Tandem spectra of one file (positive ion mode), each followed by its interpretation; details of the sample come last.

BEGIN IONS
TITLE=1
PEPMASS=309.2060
105.070 9 C8H9+
115.039 8 C5H7O3+ loss of C13H22O
133.065 100 C9H9O+ loss of C9H20O3
133.100 10 C10H13+ loss of C8H16O4
151.112 10 C10H15O+ loss of C8H14O3
165.055 8 C9H9O3+ loss of C9H20O
175.121 18
193.123 13 C12H17O2+ loss of C6H12O2
231.101 37
249.112 9
253.141 8 C14H21O4+ loss of C4H8
277.183 11
281.212 28 C17H29O3+ loss of CO
309.206 46 C18H29O4+ precursor
END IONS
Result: Best ion formula, uncertain: C18H29O4+. Estimated probability 0.52. Retention 1.3 min.

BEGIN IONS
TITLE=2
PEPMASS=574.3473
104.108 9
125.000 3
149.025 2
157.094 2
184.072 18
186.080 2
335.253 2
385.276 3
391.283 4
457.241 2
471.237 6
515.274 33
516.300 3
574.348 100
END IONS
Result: Neutral losses: C3H9N to 515.274. Low-mass fragments fit 104.108 C5H14NO+. Retention 1.3 min.

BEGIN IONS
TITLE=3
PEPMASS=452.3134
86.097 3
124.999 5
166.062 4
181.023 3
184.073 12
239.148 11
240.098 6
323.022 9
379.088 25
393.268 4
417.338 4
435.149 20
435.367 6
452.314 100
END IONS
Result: Best ion formula, uncertain: C22H47NO6P+. Retention 1.3 min.

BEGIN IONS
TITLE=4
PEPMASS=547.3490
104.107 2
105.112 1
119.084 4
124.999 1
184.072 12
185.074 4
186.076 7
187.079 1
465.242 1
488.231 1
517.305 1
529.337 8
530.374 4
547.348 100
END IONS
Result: Neutral losses: H2O to 529.337. Low-mass fragments fit 104.107 C5H14NO+. Retention 1.3 min.

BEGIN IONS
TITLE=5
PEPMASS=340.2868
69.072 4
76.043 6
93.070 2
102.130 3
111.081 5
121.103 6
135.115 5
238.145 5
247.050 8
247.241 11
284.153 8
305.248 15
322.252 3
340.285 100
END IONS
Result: Best ion formula, uncertain: C20H38NO3+. Retention 1.3 min.

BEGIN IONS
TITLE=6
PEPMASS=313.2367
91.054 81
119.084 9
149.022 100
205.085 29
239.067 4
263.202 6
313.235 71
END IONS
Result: Best ion formula, uncertain: C18H33O4+. Another ion of the same compound would help confirm this. Retention 1.3 min.

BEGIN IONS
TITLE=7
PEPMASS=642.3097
104.106 5 C5H14NO+
296.054 2 C16H10NO5+
343.193 12
459.284 1
479.187 5 C31H27O5+ loss of C7H17NO3
507.247 1
523.218 4
526.260 8 C33H36NO5+ loss of C5H8O3
568.333 1
582.285 27 C36H40NO6+ loss of C2H4O2
625.249 2
642.308 100 C38H44NO8+ precursor
END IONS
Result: Tentatively Benzyl butyl phthalate, CCCCOC(=O)c1ccccc1C(=O)OCc1ccccc1 or a related isomer (C19H20O4, [2M+NH4]+). Another ion of the same compound would help confirm this. Estimated probability 0.53. Retention 1.3 min.

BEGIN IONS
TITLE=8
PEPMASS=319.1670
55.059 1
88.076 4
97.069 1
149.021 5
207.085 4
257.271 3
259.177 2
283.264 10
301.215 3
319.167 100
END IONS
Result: Composition C20H24NaO2+; not identified further. Another ion of the same compound would help confirm this. Retention 1.3 min.

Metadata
Organism: Ovis aries
Material: plasma
Dose: high
Treatment: gestational BPA
Dataset: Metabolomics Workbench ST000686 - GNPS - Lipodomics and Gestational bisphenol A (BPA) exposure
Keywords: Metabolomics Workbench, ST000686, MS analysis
